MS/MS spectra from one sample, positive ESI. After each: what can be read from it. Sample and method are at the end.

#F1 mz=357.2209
[91.055,6](C7H7+) [103.055,3] [105.034,3] [105.070,42](C8H9+) [117.070,6](C9H9+) [129.070,2] [131.086,21](C10H11+) [133.065,3] [165.070,3] [166.079,2] [167.086,5](C13H11+) [179.086,2] [180.093,6] [181.101,17](C14H13+) [209.132,100](C16H17+) [237.127,3] [251.143,3] [266.166,8] [311.314,5]
Result: C26H29O+; most likely C26H28O as [M+H]+. No structure assigned. Estimated probability 0.71. It comes off at 11.0 min.

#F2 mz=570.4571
[85.102,25](C6H13+) [87.045,2] [89.060,59](C4H9O2+) [91.055,2] [97.102,6](C7H13+) [99.117,3] [103.076,100](C5H11O2+) [105.034,6](C7H5O+) [111.117,6](C8H15+) [117.070,3] [117.092,6](C6H13O2+) [133.086,18](C6H13O3+) [147.102,35](C7H15O3+) [157.101,3] [169.195,3] [177.112,7](C8H17O4+) [209.133,3] [257.246,6] [301.274,3] [311.294,2] [385.244,3] [479.484,2] [570.458,25](C29H64NO9+ (precursor))
Result: Tentatively CCCCCCCCCCCCOCCOCCOCCOCCOCCOCCOCCOCCOC or a related isomer (C29H60O9, [M+NH4]+). Class: Organooxygen compounds. Estimated probability 0.58. It comes off at 11.1 min.
Ranked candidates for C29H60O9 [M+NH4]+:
  CCCCCCCCCCCCOCCOCCOCCOCCOCCOCCOCCOCCOC: 58%
  other: 42%

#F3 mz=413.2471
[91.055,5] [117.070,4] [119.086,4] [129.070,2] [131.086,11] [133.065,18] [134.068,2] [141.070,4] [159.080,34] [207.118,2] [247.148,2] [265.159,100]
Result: Small ions: 159.080 C11H11O+, 133.065 C9H9O+, 131.086 C10H11+. Ranked ion formulas (unconfirmed): C21H37N2O4S+, score 0.19. It comes off at 11.1 min.

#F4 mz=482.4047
[85.102,24](C6H13+) [89.060,57] [97.102,4] [99.117,4] [103.076,100](C5H11O2+) [105.034,2] [111.117,5](C8H15+) [113.147,2] [117.091,6](C6H13O2+) [133.065,2] [133.086,26] [147.102,31](C7H15O3+) [177.112,7] [201.188,2] [213.091,2] [213.222,2] [257.248,8](C16H33O2+) [297.191,12](C13H29O7+) [301.273,3] [361.045,2] [441.447,3] [465.380,4] [468.779,2] [482.405,18](C25H56NO7+ (precursor))
Result: Tentatively CCCCCCCCCCCCOCCOCCOCCOCCOCCOCCOC or a related isomer (C25H52O7, [M+NH4]+). Class: Organooxygen compounds. Estimated probability 0.52. It comes off at 11.1 min.
Ranked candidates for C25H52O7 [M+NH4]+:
  CCCCCCCCCCCCOCCOCCOCCOCCOCCOCCOC: 52%
  other: 48%

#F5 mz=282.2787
[79.055,9](C6H7+) [81.070,37](C6H9+) [83.086,61](C6H11+) [85.102,10](C6H13+) [86.061,12](C4H8NO+) [93.070,20](C7H9+) [95.086,43](C7H11+) [97.065,20](C6H9O+) [97.102,62](C7H13+) [100.076,23](C5H10NO+) [107.086,22](C8H11+) [109.101,25](C8H13+) [111.081,21](C7H11O+) [111.117,27](C8H15+) [114.092,24](C6H12NO+) [121.101,31](C9H13+) [123.117,13](C9H15+) [125.096,13](C8H13O+) [125.133,6](C9H17+) [128.107,13](C7H14NO+) [133.065,5] [135.117,38](C10H15+) [137.132,7](C10H17+) [139.112,10](C9H15O+) [142.123,7](C8H16NO+) [149.132,27](C11H17+) [151.148,6](C11H19+) [153.127,6](C10H17O+) [156.138,5](C9H18NO+) [163.148,15] [165.164,5](C12H21+) [177.164,10] [191.179,8] [247.242,48] [265.252,37] [282.279,100](C18H36NO+ (precursor))
Result: A weak lead: FA 18:1 amide, C18H35NO, [M+H]+. Estimated probability 0.64. It comes off at 11.1 min.

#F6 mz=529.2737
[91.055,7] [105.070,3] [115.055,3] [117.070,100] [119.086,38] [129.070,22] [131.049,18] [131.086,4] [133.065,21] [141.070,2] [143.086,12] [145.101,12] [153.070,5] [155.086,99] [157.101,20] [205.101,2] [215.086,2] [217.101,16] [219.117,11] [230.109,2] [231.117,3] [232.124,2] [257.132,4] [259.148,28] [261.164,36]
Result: Small ions: 157.101 C12H13+, 155.086 C12H11+, 145.101 C11H13+, 143.086 C11H11+, 129.070 C10H9+, 119.086 C9H11+, 117.070 C9H9+, 91.055 C7H7+. It comes off at 11.2 min.

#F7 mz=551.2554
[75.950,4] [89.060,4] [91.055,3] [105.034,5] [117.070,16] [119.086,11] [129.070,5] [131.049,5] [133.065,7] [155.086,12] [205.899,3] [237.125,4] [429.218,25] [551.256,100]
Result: Small ions: 155.086 C12H11+, 133.065 C9H9O+, 131.049 C9H7O+, 129.070 C10H9+, 119.086 C9H11+, 117.070 C9H9+, 91.055 C7H7+, 89.060 C4H9O2+. Ranked ion formulas (unconfirmed): C26H41N4O5P2+, score 0.14. It comes off at 11.2 min.

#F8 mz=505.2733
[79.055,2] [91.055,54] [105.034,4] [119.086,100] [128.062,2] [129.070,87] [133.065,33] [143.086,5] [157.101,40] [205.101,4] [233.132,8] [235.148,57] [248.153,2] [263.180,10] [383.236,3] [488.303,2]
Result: Small ions: 157.101 C12H13+, 143.086 C11H11+, 129.070 C10H9+, 119.086 C9H11+, 91.055 C7H7+. Ranked ion formulas (unconfirmed): C27H41N2O5S+, score 0.18. It comes off at 11.2 min.

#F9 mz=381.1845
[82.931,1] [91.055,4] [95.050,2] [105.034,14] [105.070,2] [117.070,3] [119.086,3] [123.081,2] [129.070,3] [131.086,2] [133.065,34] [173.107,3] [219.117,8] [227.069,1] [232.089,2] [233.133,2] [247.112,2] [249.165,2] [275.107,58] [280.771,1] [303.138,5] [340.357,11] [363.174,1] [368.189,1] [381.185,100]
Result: Ranked ion formulas (unconfirmed): C27H25O2+, score 0.90; C19H29N2O4S+, score 0.10. Assuming C27H25O2+: main product ions: 303.138 C21H19O2+, 275.107 C19H15O2+, 247.112 C18H15O+, 219.117 C17H15+, 133.065 C9H9O+, 129.070 C10H9+, 119.086 C9H11+, 117.070 C9H9+, 105.034 C7H5O+, 91.055 C7H7+. It comes off at 11.2 min.

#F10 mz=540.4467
[83.086,5](C6H11+) [85.102,18](C6H13+) [89.060,100] [97.102,7](C7H13+) [105.034,5](C7H5O+) [109.102,3] [111.117,3] [117.091,4](C6H13O2+) [133.086,51] [177.113,13] [273.718,3] [285.278,7] [327.202,7](C14H31O8+) [329.305,3] [477.653,3] [523.420,11]
Result: Tentatively CCCCCCCCCCCCCCOCCOCCOCCOCCOCCOCCOCCO or a related isomer (C28H58O8, [M+NH4]+). Class: Organooxygen compounds. Estimated probability 0.51. It comes off at 11.2 min.
Ranked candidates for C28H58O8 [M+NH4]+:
  CCCCCCCCCCCCCCOCCOCCOCCOCCOCCOCCOCCO: 51%
  other: 49%

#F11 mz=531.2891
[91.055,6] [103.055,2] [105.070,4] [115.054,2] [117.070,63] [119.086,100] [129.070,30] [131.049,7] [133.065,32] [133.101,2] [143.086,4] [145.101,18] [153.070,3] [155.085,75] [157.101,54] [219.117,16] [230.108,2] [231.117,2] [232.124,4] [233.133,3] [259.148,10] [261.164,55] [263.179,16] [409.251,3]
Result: Small ions: 157.101 C12H13+, 155.085 C12H11+, 145.101 C11H13+, 133.065 C9H9O+, 129.070 C10H9+, 119.086 C9H11+, 117.070 C9H9+, 91.055 C7H7+. Ranked ion formulas (unconfirmed): C29H43N2O5S+, score 0.11. It comes off at 11.3 min.

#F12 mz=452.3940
[83.086,4](C6H11+) [85.102,18](C6H13+) [87.045,3] [89.060,100] [97.102,5](C7H13+) [111.117,3] [117.070,4](C9H9+) [133.086,63] [149.024,3] [151.097,5](C6H15O4+) [177.112,10] [181.094,2] [212.962,2] [239.149,31](C10H23O6+) [285.279,5] [435.368,30]
Result: Tentatively CCCCCCCCCCCCCCOCCOCCOCCOCCOCCO or a related isomer (C24H50O6, [M+NH4]+). Class: Organooxygen compounds. Estimated probability 0.54. It comes off at 11.3 min.
Ranked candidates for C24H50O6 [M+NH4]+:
  CCCCCCCCCCCCCCOCCOCCOCCOCCOCCO: 54%
  other: 46%

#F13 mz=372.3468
[88.076,47](C4H10NO+) [106.087,100](C4H12NO2+) [311.295,18](C20H39O2+) [354.337,4](C22H44NO2+) [372.347,17](C22H46NO3+ (precursor))
Result: [M+H]+ of C22H45NO3; probably N,N-bis(2-hydroxyethyl)octadecanamide, CCCCCCCCCCCCCCCCCC(=O)N(CCO)CCO or a near isomer. Class: Fatty Acyls. Estimated probability 0.77. It comes off at 11.3 min.
Ranked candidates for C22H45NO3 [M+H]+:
  N,N-bis(2-hydroxyethyl)octadecanamide, CCCCCCCCCCCCCCCCCC(=O)N(CCO)CCO: 77%
  other: 23%

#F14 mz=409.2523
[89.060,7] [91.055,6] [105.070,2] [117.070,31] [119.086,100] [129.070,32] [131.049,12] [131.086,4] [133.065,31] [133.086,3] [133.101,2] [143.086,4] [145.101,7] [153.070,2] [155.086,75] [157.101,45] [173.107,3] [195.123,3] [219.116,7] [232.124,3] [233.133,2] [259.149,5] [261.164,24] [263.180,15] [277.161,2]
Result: Ranked ion formulas (unconfirmed): C30H33O+, score 0.76. Assuming C30H33O+: fragment formulas: 263.180 C20H23+, 261.164 C20H21+, 259.149 C20H19+, 157.101 C12H13+, 155.086 C12H11+, 145.101 C11H13+, 143.086 C11H11+, 133.065 C9H9O+, 131.049 C9H7O+, 129.070 C10H9+, 119.086 C9H11+, 117.070 C9H9+, 91.055 C7H7+. It comes off at 11.3 min.

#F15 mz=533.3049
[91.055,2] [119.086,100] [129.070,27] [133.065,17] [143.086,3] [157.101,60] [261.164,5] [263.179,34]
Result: Small ions: 157.101 C12H13+, 129.070 C10H9+, 119.086 C9H11+. Ranked ion formulas (unconfirmed): C29H45N2O5S+, score 0.11. It comes off at 11.4 min.

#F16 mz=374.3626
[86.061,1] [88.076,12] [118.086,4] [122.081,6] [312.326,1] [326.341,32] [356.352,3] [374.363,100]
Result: The ion is C22H48NO3+. It comes off at 11.4 min.

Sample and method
Source given for the study: environmental samples
Mass spectrometer: Q Exactive
Preparation in this study: XAD resin in situ extraction of marine sediment; methanol elution; LC-MS/MS on Q Exactive.
Sample metadata: material: marine sediment; extract: XAD resin in situ extraction
Title: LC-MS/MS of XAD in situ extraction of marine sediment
